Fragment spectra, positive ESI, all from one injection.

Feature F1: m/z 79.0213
79.0213	100 (C2H7OS+ precursor)
63.9979	63
61.0108	22 (C2H5S+ (H2O lost))
62.0187	5
62.9901	2
Annotation: Dimethyl sulfoxide, C[S+](C)[O-]; C2H6OS, [M+H]+. No standard was run. Retention 18.2 min.
Candidates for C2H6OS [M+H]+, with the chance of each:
- Dimethyl sulfoxide, C[S+](C)[O-]: 0.90
- other: 0.10

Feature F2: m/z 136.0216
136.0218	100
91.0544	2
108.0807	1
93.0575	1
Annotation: The ion is C7H6NS+. Retention 18.2 min.

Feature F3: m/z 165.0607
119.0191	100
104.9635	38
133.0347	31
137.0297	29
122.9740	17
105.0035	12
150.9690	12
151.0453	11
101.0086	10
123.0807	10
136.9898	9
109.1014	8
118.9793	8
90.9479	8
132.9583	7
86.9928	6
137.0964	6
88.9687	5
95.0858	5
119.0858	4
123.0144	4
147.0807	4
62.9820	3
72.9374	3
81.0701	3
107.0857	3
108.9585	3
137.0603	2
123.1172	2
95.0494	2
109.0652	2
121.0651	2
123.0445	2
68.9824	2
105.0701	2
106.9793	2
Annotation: Probably not a sample metabolite as such: magnesium adduct ion, MgC4H13O5+. Retention 18.0 min.

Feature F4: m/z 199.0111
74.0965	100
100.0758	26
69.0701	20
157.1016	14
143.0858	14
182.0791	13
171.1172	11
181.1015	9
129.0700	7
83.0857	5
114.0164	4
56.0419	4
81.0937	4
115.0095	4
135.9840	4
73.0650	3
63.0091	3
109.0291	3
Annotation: Probably not a sample metabolite as such: nickel adduct ion, NiC4H13O5+. A better scan would help confirm this. Retention 18.0 min.

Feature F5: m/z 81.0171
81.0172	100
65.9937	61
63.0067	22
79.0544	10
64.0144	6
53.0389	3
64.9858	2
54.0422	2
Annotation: Neutral losses: H2O to 63.0067. Retention 18.0 min.

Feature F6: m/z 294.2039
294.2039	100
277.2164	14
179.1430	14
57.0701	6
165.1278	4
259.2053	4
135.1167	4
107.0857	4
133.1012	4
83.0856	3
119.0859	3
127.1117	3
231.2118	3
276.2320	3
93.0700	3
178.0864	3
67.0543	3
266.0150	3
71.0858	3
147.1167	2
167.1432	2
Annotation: Low-mass fragments fit 93.0700 C7H9+, 83.0856 C6H11+, 71.0858 C5H11+, 67.0543 C5H7+, 57.0701 C4H9+. Retention 18.2 min.

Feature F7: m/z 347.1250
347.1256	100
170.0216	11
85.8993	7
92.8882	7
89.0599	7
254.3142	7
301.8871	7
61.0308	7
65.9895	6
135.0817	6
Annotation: The ion is C20H20NaO4+. This ion alone may not settle the call. Retention 18.3 min.

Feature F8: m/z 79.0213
79.0213	100 (C2H7OS+ precursor)
63.9979	64
61.0109	22 (C2H5S+ (H2O lost))
62.0187	5
62.9901	2
Annotation: Dimethyl sulfoxide, C[S+](C)[O-]; C2H6OS, [M+H]+. No standard was run. Retention 18.0 min.
Candidates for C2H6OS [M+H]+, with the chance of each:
- Dimethyl sulfoxide, C[S+](C)[O-]: 0.90
- other: 0.10

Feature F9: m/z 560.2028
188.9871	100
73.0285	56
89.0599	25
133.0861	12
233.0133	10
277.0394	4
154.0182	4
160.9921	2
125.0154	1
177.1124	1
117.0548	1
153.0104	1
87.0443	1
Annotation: Low-mass fragments fit 89.0599 C4H9O2+, 73.0285 C3H5O2+. Possible markers: 89.0599 (polyethylene glycol unit). Retention 18.0 min.

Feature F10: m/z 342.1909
165.0913	100 (C10H13O2+ (C7H15NO4 lost))
57.0701	29 (C4H9+)
149.0964	20 (C10H13O+ (C7H15NO5 lost))
221.1538	19 (C14H21O2+ (C3H7NO4 lost))
281.1750	17 (C16H25O4+ (CH3NO2 lost))
183.1021	11 (C10H15O3+ (C7H13NO3 lost))
186.2217	5
225.1125	3
211.0971	3
123.0806	3
177.0914	3
83.0857	3
195.1018	2
85.0650	2
153.0915	2
69.0700	2
307.1539	1
86.0728	1
223.0975	1
265.1448	1
211.7703	1
55.0545	1
Annotation: Ion C17H28NO6+, likely [M+NH4]+ of C17H24O6; structure open. Retention 18.0 min.

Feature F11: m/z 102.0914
102.0915	100 (C5H12NO+ precursor)
74.0238	55
74.0601	40 (C3H8NO+ (C2H4 lost))
74.0965	36 (C4H12N+ (CO lost))
58.0654	27 (C3H8N+ (C2H4O lost))
56.0498	13 (C3H6N+ (C2H6O lost))
84.0445	11
72.0809	5 (C4H10N+ (CH2O lost))
57.0702	4 (C4H9+ (CH3NO lost))
85.0286	4
88.0394	1
Annotation: The ion is C5H12NO+. Retention 18.0 min.

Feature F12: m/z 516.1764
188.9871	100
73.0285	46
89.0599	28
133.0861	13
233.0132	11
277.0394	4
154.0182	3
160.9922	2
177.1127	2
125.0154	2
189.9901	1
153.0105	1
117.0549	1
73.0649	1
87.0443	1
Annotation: Tentative formulas, best first: C19H36NO11P2+ (100% of fragment height); C24H32NNaO8P+ (100% of fragment height). Low-mass fragments fit 89.0599 C4H9O2+, 73.0285 C3H5O2+. Possible markers: 89.0599 (polyethylene glycol unit). Retention 18.0 min.

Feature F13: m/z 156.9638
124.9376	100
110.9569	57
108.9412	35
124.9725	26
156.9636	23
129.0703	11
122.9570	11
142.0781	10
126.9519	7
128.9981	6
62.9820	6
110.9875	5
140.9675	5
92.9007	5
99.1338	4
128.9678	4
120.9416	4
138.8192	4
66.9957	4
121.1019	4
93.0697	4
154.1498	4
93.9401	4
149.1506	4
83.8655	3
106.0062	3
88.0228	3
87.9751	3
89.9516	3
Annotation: Likely inorganic or metal-containing ion. Retention 18.3 min.

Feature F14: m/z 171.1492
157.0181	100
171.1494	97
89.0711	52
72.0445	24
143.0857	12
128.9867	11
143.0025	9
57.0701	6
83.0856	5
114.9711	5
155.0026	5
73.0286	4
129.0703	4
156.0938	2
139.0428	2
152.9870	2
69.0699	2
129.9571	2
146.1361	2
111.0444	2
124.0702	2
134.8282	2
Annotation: Tentative composition C9H19N2O+. Retention 18.2 min.

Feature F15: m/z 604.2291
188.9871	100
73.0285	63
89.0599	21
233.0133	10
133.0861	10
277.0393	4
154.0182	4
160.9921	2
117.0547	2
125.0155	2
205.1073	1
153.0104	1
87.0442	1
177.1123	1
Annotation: Low-mass fragments fit 89.0599 C4H9O2+, 73.0285 C3H5O2+. Possible markers: 89.0599 (polyethylene glycol unit). Retention 18.0 min.

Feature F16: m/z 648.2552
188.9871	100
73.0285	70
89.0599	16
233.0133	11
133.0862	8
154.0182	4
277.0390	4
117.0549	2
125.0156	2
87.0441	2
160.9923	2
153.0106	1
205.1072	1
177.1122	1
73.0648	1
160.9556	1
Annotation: Tentative formulas, best first: C25H48NO14P2+ (100% of fragment height). Low-mass fragments fit 89.0599 C4H9O2+, 73.0285 C3H5O2+. Possible markers: 89.0599 (polyethylene glycol unit). Retention 18.1 min.

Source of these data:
MS platform: Q Exactive HF
Preparation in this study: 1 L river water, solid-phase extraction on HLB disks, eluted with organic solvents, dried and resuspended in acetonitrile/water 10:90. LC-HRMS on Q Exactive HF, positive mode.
Sample metadata: extract: solid-phase extraction (HLB disk), acetonitrile/water 10:90; material: river surface water; method: LC-HRMS Q Exactive HF, positive mode; setting: river, Luxembourg monitoring
Dataset: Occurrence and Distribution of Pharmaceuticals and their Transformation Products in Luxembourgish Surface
